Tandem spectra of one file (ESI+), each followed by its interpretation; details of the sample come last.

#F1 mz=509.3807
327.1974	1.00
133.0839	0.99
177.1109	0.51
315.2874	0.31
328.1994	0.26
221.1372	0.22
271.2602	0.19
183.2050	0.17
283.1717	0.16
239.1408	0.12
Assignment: Best ion formula, uncertain: C30H53O6+. A better scan would help confirm this. (p = 0.77). Eluted at 406 s.
Annotated peaks: 239.1408: C17H19O+ | 271.2602: C17H35O2+ | 315.2874: C19H39O3+

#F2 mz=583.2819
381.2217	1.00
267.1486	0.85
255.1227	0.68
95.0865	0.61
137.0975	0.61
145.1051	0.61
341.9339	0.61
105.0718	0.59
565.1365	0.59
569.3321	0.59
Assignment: Best ion formula, uncertain: C38H40NaO4+. This ion alone may not settle the call. Eluted at 332 s.

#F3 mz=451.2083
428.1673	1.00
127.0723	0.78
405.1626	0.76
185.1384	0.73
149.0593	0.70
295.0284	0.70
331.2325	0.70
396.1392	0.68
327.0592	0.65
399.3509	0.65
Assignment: Best ion formula, uncertain: C21H26F3N6O2+. Eluted at 349 s.

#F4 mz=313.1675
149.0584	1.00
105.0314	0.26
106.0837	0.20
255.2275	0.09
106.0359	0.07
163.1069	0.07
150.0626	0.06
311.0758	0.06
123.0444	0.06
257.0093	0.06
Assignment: Best ion formula, uncertain: C17H21N4O2+. A better scan would help confirm this. (p = 0.71). Eluted at 353 s.
Annotated peaks: 123.0444: C7H7O2+ | 149.0584: C9H9O2+
Possible structures for C17H20N4O2 [M+H]+ (probability): 0.24 c1cnc(N2CCN(Cc3ccc4c(c3)OCCO4)CC2)nc1 | 0.76 other

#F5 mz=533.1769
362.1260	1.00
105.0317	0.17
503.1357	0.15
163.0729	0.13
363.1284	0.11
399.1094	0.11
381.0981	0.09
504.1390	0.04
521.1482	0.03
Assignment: Best ion formula, uncertain: C30H29O9+. This ion alone may not settle the call. (p = 0.57). Eluted at 364 s.
Annotated peaks: 105.0317: C7H5O+ | 163.0729: C10H11O2+ | 381.0981: C21H17O7+ | 399.1094: C21H19O8+ | 503.1357: C28H23O9+ (loss of C2H6)

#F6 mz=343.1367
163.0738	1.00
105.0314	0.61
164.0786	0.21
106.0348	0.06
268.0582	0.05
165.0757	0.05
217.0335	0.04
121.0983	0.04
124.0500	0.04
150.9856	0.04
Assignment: Best ion formula, uncertain: C16H23O8+. (p = 0.65). Eluted at 327 s.
Annotated peaks: 105.0314: C7H5O+ | 163.0738: C10H11O2+ | 217.0335: C8H9O7+
Possible structures for C16H22O8 [M+H]+ (probability): 0.10 O=C(OCCCOC1OC(CO)C(O)C(O)C1O)c1ccccc1 (in silico) | 0.90 other

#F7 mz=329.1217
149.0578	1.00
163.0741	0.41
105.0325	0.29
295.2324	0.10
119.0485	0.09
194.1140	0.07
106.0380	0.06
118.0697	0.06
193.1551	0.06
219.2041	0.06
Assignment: Likely formula C16H16N4O4 ([M+H]+, ion C16H17N4O4+). A better scan would help confirm this. (p = 0.75). Eluted at 341 s.
Annotated peaks: 105.0325: C7H5O+ | 119.0485: C8H7O+ | 149.0578: C9H9O2+ | 163.0741: C10H11O2+

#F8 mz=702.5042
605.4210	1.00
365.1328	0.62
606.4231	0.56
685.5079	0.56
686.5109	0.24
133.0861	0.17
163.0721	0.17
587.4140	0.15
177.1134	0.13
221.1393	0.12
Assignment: Best ion formula, uncertain: C38H73NO8P+. The call may need more than this one scan. (p = 0.66). Eluted at 397 s.
Annotated peaks: 605.4210: C32H62O8P+ (loss of C6H11N) | 606.4231: C35H61NO5P+ (loss of C3H12O3)

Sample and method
Species: Homo sapiens
MS platform: maXis
Material: skin swab
Project: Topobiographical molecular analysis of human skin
